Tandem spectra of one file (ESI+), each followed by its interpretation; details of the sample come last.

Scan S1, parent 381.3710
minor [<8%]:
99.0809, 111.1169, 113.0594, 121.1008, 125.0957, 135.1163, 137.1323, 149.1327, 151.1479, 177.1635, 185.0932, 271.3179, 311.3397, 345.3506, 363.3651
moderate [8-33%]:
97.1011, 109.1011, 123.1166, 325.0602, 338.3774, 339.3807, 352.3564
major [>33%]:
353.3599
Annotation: Small ions: 137.1323 C10H17+, 123.1166 C9H15+, 111.1169 C8H15+, 109.1011 C8H13+, 97.1011 C7H13+. Formula: undetermined. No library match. Retention 44.2 min.

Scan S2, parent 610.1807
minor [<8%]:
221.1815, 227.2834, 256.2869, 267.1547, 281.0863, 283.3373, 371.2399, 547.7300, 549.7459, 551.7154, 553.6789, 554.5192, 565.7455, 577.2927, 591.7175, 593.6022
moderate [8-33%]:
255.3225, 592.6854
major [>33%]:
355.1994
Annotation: Likely siloxane background ion. A better scan would help confirm this. Retention 44.2 min.

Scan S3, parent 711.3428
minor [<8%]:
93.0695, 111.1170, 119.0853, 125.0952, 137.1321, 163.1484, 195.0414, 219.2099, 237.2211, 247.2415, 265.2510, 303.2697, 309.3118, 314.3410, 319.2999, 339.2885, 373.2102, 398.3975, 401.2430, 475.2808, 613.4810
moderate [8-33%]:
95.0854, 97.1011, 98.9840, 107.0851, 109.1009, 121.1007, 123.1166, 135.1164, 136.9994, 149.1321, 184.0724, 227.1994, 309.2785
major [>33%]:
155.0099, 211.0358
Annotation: Small ions: 149.1321 C11H17+, 137.1321 C10H17+, 135.1164 C10H15+, 123.1166 C9H15+, 121.1007 C9H13+, 109.1009 C8H13+, 107.0851 C8H11+, 97.1011 C7H13+, 95.0854 C7H11+, 93.0695 C7H9+. Formula: undetermined. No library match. Retention 44.4 min.

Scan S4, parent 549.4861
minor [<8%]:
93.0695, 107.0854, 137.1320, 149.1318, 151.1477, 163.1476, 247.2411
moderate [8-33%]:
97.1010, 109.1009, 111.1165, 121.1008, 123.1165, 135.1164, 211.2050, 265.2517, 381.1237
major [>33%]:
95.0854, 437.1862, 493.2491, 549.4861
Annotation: Tentative composition C35H65O4+. Some main peaks are unassigned, so the spectrum may be mixed. Retention 44.4 min.

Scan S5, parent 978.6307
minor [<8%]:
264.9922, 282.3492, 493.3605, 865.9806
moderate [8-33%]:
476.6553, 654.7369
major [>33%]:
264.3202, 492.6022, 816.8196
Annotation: Composition C50H92NO17+; not identified further. A better scan would help confirm this. Some main peaks are unassigned, so the spectrum may be mixed. Retention 44.5 min.

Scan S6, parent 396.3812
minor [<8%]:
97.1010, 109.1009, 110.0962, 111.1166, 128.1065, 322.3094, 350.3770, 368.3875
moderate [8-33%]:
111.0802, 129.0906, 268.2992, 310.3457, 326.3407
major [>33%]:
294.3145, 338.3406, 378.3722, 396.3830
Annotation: Tentative composition C25H50NO2+. A better scan would help confirm this. Retention 44.5 min.
Peak formulas, by exact mass: m/z 396.3830 precursor; m/z 378.3722 C25H48NO+ loss of H2O; m/z 368.3875 C24H50NO+ loss of CO; m/z 338.3406 C22H44NO+ loss of C3H6O; m/z 326.3407 C21H44NO+ loss of C4H6O; m/z 322.3094 C21H40NO+ loss of C4H10O; m/z 310.3457 C21H44N+ loss of C4H6O2; m/z 294.3145 C20H40N+ loss of C5H10O2; m/z 268.2992 C18H38N+ loss of C7H12O2; m/z 129.0906 C7H13O2+; m/z 128.1065 C7H14NO+; m/z 111.0802 C7H11O+; m/z 110.0962 C7H12N+; m/z 97.1010 C7H13+

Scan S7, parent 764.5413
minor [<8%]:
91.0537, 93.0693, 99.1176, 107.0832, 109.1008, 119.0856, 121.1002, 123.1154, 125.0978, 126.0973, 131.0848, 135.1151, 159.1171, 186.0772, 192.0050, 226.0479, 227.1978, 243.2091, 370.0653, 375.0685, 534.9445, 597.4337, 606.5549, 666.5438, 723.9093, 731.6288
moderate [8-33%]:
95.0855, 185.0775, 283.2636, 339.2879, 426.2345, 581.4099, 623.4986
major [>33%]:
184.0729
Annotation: Tentative composition C40H79NO10P+. Likely class: Glycerophospholipids. Retention 44.6 min.
Peak formulas, by exact mass: m/z 666.5438 C36H77NO7P+ loss of C4H2O3; m/z 623.4986 C34H72O7P+ loss of C6H7NO3; m/z 339.2879 C21H39O3+; m/z 283.2636 C18H35O2+; m/z 243.2091 C18H27+; m/z 192.0050 C5H7NO5P+; m/z 184.0729 C5H15NO4P+; m/z 159.1171 C12H15+; m/z 131.0848 C10H11+; m/z 121.1002 C9H13+; m/z 119.0856 C9H11+; m/z 109.1008 C8H13+; m/z 99.1176 C7H15+; m/z 95.0855 C7H11+; m/z 93.0693 C7H9+; m/z 91.0537 C7H7+

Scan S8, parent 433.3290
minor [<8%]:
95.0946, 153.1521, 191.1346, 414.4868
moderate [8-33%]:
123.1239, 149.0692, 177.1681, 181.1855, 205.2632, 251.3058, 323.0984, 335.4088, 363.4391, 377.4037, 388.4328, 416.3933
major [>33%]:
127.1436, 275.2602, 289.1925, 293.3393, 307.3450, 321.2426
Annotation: Tentative composition C27H45O4+. A better scan would help confirm this. Some main peaks are unassigned, so the spectrum may be mixed. Retention 44.6 min.

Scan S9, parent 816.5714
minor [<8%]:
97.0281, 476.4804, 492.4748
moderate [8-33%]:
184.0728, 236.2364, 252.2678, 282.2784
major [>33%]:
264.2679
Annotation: Likely the lipid PC 36:3;O2 (C44H82NO10P, [M+H]+). A better scan would help confirm this. Retention 44.7 min.
Peak formulas, by exact mass: m/z 282.2784 C18H36NO+; m/z 264.2679 C18H34N+; m/z 252.2678 C17H34N+; m/z 236.2364 C16H30N+; m/z 184.0728 C5H15NO4P+

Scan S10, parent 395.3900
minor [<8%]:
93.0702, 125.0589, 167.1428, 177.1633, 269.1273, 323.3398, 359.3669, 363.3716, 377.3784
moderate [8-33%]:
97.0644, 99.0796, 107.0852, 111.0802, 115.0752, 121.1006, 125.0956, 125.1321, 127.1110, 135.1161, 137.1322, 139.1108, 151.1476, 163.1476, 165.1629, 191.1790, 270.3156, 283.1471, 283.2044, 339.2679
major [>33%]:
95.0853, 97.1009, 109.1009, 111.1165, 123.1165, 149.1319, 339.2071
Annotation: Likely formula C26H50O2 ([M+H]+, ion C26H51O2+). Retention 44.7 min.
Peak formulas, by exact mass: m/z 377.3784 C26H49O+ loss of H2O; m/z 359.3669 C26H47+ loss of 2 H2O; m/z 191.1790 C14H23+; m/z 177.1633 C13H21+; m/z 167.1428 C11H19O+; m/z 165.1629 C12H21+; m/z 163.1476 C12H19+; m/z 151.1476 C11H19+; m/z 149.1319 C11H17+; m/z 139.1108 C9H15O+; m/z 137.1322 C10H17+; m/z 135.1161 C10H15+; m/z 127.1110 C8H15O+; m/z 125.1321 C9H17+; m/z 125.0956 C8H13O+; m/z 123.1165 C9H15+; m/z 121.1006 C9H13+; m/z 115.0752 C6H11O2+; m/z 111.1165 C8H15+; m/z 111.0802 C7H11O+; m/z 109.1009 C8H13+; m/z 107.0852 C8H11+; m/z 99.0796 C6H11O+; m/z 97.1009 C7H13+; m/z 97.0644 C6H9O+; m/z 95.0853 C7H11+; m/z 93.0702 C7H9+

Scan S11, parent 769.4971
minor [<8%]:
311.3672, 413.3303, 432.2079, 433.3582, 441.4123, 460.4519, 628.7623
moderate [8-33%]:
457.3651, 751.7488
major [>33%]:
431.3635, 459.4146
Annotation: Tentative composition C40H75NaO10P+. Another ion of the same compound would help confirm this. Retention 44.9 min.
Peak formulas, by exact mass: m/z 459.4146 C29H56NaO2+; m/z 431.3635 C25H52O3P+

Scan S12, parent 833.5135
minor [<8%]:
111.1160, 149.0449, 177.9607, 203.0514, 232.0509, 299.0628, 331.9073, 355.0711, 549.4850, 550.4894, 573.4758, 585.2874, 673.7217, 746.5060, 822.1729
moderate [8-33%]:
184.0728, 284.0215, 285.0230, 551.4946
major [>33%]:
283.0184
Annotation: Tentative composition C41H79NaO13P+. Likely class: Glycerophospholipids. Retention 44.9 min.
Peak formulas, by exact mass: m/z 283.0184 C6H13NaO9P+

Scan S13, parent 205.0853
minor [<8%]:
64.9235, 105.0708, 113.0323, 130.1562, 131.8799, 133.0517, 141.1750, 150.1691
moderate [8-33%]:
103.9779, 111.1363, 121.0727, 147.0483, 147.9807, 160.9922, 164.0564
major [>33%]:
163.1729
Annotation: Tentative composition C12H13O3+. A better scan would help confirm this. Some main peaks are unassigned, so the spectrum may be mixed. Retention 44.9 min.

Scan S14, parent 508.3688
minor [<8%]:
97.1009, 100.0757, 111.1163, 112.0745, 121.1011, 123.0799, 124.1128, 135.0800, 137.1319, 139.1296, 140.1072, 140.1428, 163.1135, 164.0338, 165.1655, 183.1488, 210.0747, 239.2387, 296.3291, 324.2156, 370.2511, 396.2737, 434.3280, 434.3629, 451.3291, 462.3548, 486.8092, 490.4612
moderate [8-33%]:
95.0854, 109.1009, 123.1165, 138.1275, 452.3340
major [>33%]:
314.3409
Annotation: Small ions: 138.1275 C9H16N+, 123.1165 C9H15+, 109.1009 C8H13+, 97.1009 C7H13+, 95.0854 C7H11+. Formula: undetermined. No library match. Retention 44.9 min.

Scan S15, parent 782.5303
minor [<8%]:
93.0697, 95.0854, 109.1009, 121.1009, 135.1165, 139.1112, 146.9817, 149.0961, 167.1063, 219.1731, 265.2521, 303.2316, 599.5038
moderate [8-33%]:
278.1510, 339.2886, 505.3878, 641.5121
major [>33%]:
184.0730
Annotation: Tentative composition C43H77NO9P+. Likely class: Glycerophospholipids. Retention 45.0 min.
Peak formulas, by exact mass: m/z 641.5121 C41H69O5+ loss of C2H8NO4P; m/z 505.3878 C31H53O5+; m/z 339.2886 C21H39O3+; m/z 278.1510 C12H25NO4P+; m/z 265.2521 C18H33O+; m/z 184.0730 C5H15NO4P+; m/z 121.1009 C9H13+; m/z 95.0854 C7H11+

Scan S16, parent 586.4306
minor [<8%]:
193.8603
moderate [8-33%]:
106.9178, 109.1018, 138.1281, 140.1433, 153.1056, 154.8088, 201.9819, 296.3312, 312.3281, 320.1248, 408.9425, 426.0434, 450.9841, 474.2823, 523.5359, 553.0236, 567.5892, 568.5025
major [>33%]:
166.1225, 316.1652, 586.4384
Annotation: Small ions: 140.1433 C9H18N+, 138.1281 C9H16N+, 109.1018 C8H13+. Formula: undetermined. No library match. Retention 45.1 min.

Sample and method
Organism or sample type: Homo sapiens
Mass spectrometer: LTQ Orbitrap Velos
Sample metadata: method: lipidomics LC-MS/MS positive mode, HSS T3 column, LTQ Orbitrap Velos; treatment: mock infection; material: primary human airway epithelial cells; time: 0 h
Data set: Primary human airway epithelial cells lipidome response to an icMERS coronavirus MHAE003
